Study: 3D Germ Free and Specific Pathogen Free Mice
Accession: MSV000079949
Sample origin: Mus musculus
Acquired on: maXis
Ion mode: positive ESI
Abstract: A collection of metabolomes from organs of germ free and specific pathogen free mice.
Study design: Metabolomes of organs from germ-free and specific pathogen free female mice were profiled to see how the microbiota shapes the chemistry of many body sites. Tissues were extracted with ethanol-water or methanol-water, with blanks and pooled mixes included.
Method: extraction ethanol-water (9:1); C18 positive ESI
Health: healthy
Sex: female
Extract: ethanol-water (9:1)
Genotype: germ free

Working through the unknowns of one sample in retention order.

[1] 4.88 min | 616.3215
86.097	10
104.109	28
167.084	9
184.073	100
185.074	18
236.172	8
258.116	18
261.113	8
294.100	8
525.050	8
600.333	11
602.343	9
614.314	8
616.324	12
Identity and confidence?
Ion formula probably C30H51NO10P+. This scan alone may not settle the call.
Peaks:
  86.097 C5H12N+
  167.084 C6H16O3P+
  261.113 C15H17O4+
  616.324 C30H51NO10P+ (precursor)

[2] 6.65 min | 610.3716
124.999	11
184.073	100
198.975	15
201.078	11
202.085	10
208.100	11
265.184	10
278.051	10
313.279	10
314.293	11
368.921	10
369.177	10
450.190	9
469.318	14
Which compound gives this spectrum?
A weak lead: PC 21:1;O2, C29H56NO10P, [M+H]+.
Peaks:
  124.999 C2H6O4P+
  201.078 C12H11NO2+•
  202.085 C12H12NO2+
  265.184 C19H23N+•
  469.318 C26H45O7+

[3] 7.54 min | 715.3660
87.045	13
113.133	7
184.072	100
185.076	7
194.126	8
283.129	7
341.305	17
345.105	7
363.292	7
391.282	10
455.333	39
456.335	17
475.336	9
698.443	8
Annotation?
Small ions: 113.133 C8H17+. No formula scored well. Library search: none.

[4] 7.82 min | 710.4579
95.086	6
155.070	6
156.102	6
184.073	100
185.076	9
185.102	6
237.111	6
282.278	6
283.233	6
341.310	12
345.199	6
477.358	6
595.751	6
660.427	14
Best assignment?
Small ions: 95.086 C7H11+. No formula scored well. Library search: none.

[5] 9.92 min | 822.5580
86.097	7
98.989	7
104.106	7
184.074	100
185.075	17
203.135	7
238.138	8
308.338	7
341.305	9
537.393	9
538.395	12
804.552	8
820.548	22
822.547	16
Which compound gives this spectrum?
A weak lead: PC 38:6;O, C46H80NO9P, [M+H]+. This scan alone may not settle the call.
Peaks:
  86.097 C5H12N+
  341.305 C21H41O3+
  804.552 C46H79NO8P+
